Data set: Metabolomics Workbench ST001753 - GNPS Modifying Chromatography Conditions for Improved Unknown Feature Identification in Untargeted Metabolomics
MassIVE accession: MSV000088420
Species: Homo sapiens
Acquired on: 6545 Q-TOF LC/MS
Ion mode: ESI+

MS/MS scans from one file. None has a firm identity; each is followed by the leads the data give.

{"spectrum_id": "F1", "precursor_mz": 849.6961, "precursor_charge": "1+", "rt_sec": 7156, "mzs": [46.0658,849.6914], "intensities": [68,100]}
The ion is C53H94NaO6+. This ion alone may not settle the call.

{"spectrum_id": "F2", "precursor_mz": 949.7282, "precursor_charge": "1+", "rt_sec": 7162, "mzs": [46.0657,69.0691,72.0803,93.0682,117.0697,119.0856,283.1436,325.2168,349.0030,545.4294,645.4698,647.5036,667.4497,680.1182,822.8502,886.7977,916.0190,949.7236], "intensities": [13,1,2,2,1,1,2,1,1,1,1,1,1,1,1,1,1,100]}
Small ions: 117.0697 C9H9+, 72.0803 C4H10N+, 69.0691 C5H9+, 46.0657 C2H8N+. Formula: undetermined. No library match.

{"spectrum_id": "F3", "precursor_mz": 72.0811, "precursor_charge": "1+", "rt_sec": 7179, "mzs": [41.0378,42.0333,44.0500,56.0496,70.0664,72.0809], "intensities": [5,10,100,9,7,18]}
C4H10N+; most likely C4H9N as [M+H]+. No structure assigned. Likely class: Organonitrogen compounds. Estimated probability 0.82.
Annotated peaks: m/z 72.0809 precursor; m/z 56.0496 C3H6N+ (loss of CH4); m/z 44.0500 C2H6N+ (loss of C2H4); m/z 42.0333 C2H4N+ (loss of C2H6); m/z 41.0378 C3H5+ (loss of CH5N)
